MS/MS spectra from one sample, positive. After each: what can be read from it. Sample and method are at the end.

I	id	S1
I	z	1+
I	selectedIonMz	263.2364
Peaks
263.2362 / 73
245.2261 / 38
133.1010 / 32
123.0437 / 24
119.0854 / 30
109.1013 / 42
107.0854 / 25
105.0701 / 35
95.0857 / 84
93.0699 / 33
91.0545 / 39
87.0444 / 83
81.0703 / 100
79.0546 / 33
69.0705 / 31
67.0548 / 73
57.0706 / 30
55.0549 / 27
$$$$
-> The ion is C18H31O+. Likely class: Fatty Acyls. Confidence 1.00. Observed at 0.2 min.
Annotated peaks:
- 263.2362 C18H31O+ (precursor)
- 245.2261 C18H29+ (H2O lost)
- 133.1010 C10H13+
- 119.0854 C9H11+
- 109.1013 C8H13+
- 107.0854 C8H11+
- 105.0701 C8H9+
- 95.0857 C7H11+
- 93.0699 C7H9+
- 91.0545 C7H7+
- 81.0703 C6H9+
- 79.0546 C6H7+
- 69.0705 C5H9+
- 67.0548 C5H7+
- 57.0706 C4H9+
- 55.0549 C4H7+

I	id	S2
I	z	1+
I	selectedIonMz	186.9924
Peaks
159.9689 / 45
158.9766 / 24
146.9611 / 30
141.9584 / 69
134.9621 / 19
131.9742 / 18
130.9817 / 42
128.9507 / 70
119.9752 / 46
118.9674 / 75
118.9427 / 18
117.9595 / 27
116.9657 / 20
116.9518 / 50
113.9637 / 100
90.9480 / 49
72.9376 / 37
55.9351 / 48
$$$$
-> Likely inorganic or metal-containing ion. Confidence 0.80. Observed at 0.3 min.

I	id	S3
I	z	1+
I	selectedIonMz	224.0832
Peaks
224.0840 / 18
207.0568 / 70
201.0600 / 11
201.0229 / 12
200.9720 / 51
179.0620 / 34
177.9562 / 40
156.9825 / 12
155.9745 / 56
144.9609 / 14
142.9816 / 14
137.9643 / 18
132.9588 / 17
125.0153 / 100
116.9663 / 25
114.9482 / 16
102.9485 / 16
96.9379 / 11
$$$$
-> Best ion formula, uncertain: C12H15ClNO+. The call may need more than this one scan. Much of the strong signal is not assigned to this ion. Observed at 0.3 min.

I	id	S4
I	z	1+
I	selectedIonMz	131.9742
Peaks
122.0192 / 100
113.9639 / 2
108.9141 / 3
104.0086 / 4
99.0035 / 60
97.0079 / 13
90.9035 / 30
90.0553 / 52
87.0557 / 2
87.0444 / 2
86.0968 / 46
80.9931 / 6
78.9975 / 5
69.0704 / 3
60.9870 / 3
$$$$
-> Likely inorganic or metal-containing ion. This scan alone may not settle the call. Confidence 0.78. Observed at 0.3 min.

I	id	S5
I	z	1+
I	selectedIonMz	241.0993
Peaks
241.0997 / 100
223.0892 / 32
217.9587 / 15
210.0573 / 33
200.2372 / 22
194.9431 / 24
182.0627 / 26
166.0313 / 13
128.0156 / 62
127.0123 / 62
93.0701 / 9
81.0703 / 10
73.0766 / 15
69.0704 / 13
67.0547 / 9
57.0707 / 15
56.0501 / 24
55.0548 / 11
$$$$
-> Losses from the precursor: H2O to 223.0892, CH5N to 210.0573. By mass alone: 93.0701 C7H9+, 81.0703 C6H9+, 73.0766 C3H9N2+, 69.0704 C5H9+, 67.0547 C5H7+, 56.0501 C3H6N+, 55.0548 C4H7+. Observed at 0.5 min.

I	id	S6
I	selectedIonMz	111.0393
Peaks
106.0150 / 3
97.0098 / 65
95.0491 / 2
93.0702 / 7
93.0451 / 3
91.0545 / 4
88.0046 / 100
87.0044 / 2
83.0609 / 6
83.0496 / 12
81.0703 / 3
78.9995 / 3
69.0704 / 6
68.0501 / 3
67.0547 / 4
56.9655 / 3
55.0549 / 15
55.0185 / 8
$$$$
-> No annotation. Observed at 0.6 min.

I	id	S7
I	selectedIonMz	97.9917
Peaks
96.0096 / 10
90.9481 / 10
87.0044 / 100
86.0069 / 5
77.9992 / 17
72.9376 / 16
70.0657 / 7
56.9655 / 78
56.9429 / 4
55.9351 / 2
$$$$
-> Likely inorganic or metal-containing ion. Confidence 0.80. Observed at 0.6 min.

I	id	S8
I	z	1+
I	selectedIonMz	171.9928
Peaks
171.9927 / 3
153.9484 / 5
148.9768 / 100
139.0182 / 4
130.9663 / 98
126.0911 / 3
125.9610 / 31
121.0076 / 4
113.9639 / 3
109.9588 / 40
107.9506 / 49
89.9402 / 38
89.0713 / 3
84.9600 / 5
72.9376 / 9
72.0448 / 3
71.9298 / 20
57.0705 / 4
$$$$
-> Reads as iron adduct ion (FeC4H8N2O2+). Confidence 0.90. Observed at 0.6 min.

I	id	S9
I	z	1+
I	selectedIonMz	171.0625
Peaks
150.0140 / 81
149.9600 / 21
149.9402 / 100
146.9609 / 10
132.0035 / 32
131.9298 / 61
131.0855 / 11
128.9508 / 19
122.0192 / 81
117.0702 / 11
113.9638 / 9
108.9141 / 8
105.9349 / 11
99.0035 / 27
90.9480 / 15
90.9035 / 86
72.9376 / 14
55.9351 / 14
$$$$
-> No confident match or formula. Observed at 0.7 min.

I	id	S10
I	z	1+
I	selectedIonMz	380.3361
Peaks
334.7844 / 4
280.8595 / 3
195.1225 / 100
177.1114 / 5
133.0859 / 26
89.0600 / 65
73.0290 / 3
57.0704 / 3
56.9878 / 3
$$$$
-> Tentatively 3,6,9,12-Tetraoxatetracosan-1-ol, CCCCCCCCCCCCOCCOCCOCCOCCO or a related isomer (C20H42O5, [M+NH4]+). Confidence 0.68. Observed at 0.7 min.
Chance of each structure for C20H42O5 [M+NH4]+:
- 3,6,9,12-Tetraoxatetracosan-1-ol, CCCCCCCCCCCCOCCOCCOCCOCCO, p=68%
- 2-[2-[2-(2-dodecan-2-yloxyethoxy)ethoxy]ethoxy]ethanol, CCCCCCCCCCC(C)OCCOCCOCCOCCO, p=9%
- 2-[2-[2-(2-dodecan-3-yloxyethoxy)ethoxy]ethoxy]ethanol, CCCCCCCCCC(CC)OCCOCCOCCOCCO, p=6%
- something else, p=17%
Annotated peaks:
- 195.1225 C8H19O5+

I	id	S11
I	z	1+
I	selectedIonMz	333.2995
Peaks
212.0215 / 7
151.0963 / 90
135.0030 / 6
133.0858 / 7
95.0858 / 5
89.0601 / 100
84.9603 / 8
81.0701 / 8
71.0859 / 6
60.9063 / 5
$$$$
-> Tentatively 2-[2-(2-tridecoxyethoxy)ethoxy]ethanol, CCCCCCCCCCCCCOCCOCCOCCO or a related isomer (C19H40O4, [M+H]+). Likely class: Organooxygen compounds. Confidence 0.52. Observed at 0.8 min.
Chance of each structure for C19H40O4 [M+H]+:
- 2-[2-(2-tridecoxyethoxy)ethoxy]ethanol, CCCCCCCCCCCCCOCCOCCOCCO, p=39%
- something else, p=61%
Annotated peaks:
- 151.0963 C6H15O4+
- 95.0858 C7H11+
- 81.0701 C6H9+
- 71.0859 C5H11+

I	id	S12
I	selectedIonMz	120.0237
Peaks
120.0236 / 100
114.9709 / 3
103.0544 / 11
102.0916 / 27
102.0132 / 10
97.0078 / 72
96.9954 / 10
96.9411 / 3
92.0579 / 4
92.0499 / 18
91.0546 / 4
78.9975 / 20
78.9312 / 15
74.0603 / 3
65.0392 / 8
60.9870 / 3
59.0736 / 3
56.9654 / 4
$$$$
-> Losses from the precursor: H2O to 102.0132. Observed at 1.0 min.

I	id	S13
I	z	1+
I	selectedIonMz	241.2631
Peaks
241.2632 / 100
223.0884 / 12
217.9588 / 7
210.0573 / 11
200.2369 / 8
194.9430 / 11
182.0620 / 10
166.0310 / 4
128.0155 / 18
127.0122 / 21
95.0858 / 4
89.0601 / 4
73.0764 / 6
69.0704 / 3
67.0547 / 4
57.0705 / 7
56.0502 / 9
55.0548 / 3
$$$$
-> By mass alone: 73.0764 C3H9N2+, 69.0704 C5H9+, 57.0705 C4H9+, 56.0502 C3H6N+, 55.0548 C4H7+. Observed at 1.1 min.

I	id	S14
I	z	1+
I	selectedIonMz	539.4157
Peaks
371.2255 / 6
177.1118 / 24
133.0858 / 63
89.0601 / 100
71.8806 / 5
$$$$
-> Tentatively Octaethylene glycol monododecyl ether, CCCCCCCCCCCCOCCOCCOCCOCCOCCOCCOCCOCCO or a related isomer (C28H58O9, [M+H]+). Confidence 0.52. Observed at 1.1 min.
Chance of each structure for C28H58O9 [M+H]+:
- Octaethylene glycol monododecyl ether, CCCCCCCCCCCCOCCOCCOCCOCCOCCOCCOCCOCCO, p=46%
- something else, p=54%
Annotated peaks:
- 177.1118 C8H17O4+
- 133.0858 C6H13O3+
- 89.0601 C4H9O2+

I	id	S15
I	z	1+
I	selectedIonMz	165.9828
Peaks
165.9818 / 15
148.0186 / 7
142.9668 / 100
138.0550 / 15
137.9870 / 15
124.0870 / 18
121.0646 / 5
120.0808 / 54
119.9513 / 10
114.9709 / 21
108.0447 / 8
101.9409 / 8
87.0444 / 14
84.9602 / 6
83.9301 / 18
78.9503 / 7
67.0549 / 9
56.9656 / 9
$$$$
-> Reads as chromium adduct ion (CrC4H6N2O2+). Confidence 0.55. Observed at 1.3 min.

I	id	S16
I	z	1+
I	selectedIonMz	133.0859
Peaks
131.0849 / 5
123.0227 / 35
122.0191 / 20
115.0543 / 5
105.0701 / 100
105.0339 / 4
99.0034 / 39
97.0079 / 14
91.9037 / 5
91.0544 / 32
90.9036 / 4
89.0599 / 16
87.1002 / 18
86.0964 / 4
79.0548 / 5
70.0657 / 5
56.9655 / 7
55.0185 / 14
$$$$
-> Best ion formula, uncertain: C6H13O3+. May be an in-source fragment. Much of the strong signal is not assigned to this ion. Observed at 1.5 min.

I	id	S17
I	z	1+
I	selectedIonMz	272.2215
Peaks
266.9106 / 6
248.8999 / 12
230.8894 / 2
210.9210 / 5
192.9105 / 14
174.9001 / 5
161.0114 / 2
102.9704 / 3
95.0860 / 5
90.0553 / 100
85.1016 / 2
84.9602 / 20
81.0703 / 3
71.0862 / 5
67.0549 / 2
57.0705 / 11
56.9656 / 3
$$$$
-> Tentatively 2-(dodecanoylamino)propanoic acid, CCCCCCCCCCCC(=O)NC(C)C(=O)O or a related isomer (C15H29NO3, [M+H]+). Likely class: Carboxylic acids and derivatives. Confidence 0.62. Observed at 1.5 min.
Annotated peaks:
- 95.0860 C7H11+
- 90.0553 C3H8NO2+
- 71.0862 C5H11+
- 57.0705 C4H9+

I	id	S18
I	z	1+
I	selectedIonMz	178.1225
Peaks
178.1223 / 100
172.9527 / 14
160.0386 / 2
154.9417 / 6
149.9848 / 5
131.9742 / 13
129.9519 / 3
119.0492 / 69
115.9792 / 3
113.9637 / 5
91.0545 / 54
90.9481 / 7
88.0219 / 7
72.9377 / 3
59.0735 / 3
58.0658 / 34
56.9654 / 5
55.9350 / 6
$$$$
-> The ion is C11H16NO+. This scan alone may not settle the call. Confidence 0.98. Observed at 1.5 min.
Chance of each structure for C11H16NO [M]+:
- (2-formylphenyl)methyl-trimethylazanium, C[N+](C)(C)Cc1ccccc1C=O, p=30%
- (3-formylphenyl)methyl-trimethylazanium, C[N+](C)(C)Cc1cccc(C=O)c1, p=25%
- trimethyl(phenacyl)azanium, C[N+](C)(C)CC(=O)c1ccccc1, p=9%
- (4-formylphenyl)methyl-trimethylazanium, C[N+](C)(C)Cc1ccc(C=O)cc1, p=7%
- something else, p=29%
Annotated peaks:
- 178.1223 C11H16NO+ (precursor)
- 119.0492 C8H7O+ (C3H9N lost)
- 91.0545 C7H7+ (C4H9NO lost)
- 58.0658 C3H8N+

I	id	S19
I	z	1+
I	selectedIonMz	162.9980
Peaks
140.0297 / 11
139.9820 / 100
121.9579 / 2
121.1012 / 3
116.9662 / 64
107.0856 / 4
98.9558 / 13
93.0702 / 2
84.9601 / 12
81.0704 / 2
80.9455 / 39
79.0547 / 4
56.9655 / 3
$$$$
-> Likely inorganic or metal-containing ion. This scan alone may not settle the call. Confidence 0.78. Observed at 1.6 min.

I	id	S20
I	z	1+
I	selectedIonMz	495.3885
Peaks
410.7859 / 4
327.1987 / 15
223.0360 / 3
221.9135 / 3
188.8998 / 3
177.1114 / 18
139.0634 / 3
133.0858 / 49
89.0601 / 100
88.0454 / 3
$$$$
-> Best ion formula, uncertain: C26H55O8+. The call may need more than this one scan. Confidence 0.55. Observed at 1.6 min.
Chance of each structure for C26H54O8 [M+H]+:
- Dodecylheptaglycol, CCCCCCCCCCCCOCCOCCOCCOCCOCCOCCOCCO, p=22%
- something else, p=78%
Annotated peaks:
- 177.1114 C8H17O4+
- 133.0858 C6H13O3+
- 89.0601 C4H9O2+

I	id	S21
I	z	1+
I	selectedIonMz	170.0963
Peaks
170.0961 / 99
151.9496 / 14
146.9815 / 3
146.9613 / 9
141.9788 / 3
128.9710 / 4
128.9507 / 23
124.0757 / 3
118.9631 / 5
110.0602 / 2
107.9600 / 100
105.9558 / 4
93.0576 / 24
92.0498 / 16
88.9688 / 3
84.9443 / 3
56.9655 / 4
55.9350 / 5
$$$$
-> The ion is C12H12N+. Observed at 1.7 min.

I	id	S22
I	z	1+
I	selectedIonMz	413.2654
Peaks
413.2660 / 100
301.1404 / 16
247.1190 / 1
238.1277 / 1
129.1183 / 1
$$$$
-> Likely formula C24H38O4 ([M+Na]+, ion C24H38NaO4+). Likely class: Benzene and substituted derivatives. Confidence 0.77. Observed at 1.7 min.
Chance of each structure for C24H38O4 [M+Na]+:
- Dioctyl Phthalate, CCCCCCCCOC(=O)c1ccccc1C(=O)OCCCCCCCC, p=33%
- Diisooctyl phthalate, CC(C)CCCCCOC(=O)c1ccccc1C(=O)OCCCCCC(C)C, p=14%
- something else, p=53%
Annotated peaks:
- 413.2660 C24H38NaO4+ (precursor)
- 301.1404 C16H22NaO4+

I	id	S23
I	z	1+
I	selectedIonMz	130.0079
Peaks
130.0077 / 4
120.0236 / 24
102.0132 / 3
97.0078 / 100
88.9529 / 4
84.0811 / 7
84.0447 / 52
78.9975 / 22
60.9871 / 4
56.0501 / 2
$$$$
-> Reads as aluminium adduct ion (AlC3H5NO3+). Confidence 0.52. Observed at 1.7 min.

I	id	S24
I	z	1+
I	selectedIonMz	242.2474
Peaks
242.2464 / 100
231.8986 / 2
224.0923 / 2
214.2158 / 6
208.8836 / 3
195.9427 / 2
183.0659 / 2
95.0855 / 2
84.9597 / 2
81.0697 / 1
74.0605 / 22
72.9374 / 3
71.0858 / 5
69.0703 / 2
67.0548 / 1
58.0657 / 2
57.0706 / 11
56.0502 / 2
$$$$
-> Losses from the precursor: C2H4 to 214.2158. Tentative formulas, best first: C15H32NO+, score 0.79. If right, neutral C15H31NO, [M+H]+. Under C15H32NO+: fragments: 95.0855 C7H11+, 81.0697 C6H9+, 74.0605 C3H8NO+, 71.0858 C5H11+, 69.0703 C5H9+, 67.0548 C5H7+, 58.0657 C3H8N+, 57.0706 C4H9+, 56.0502 C3H6N+. Observed at 1.8 min.

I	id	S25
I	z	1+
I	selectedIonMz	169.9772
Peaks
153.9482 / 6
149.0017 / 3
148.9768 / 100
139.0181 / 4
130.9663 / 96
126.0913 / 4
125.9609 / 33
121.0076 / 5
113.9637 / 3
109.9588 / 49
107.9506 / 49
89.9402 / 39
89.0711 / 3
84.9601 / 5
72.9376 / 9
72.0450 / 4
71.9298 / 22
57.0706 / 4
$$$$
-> Likely inorganic or metal-containing ion. Confidence 0.80. Observed at 1.9 min.

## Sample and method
Instrument: q-exactive plus
Run type: blank
Dataset: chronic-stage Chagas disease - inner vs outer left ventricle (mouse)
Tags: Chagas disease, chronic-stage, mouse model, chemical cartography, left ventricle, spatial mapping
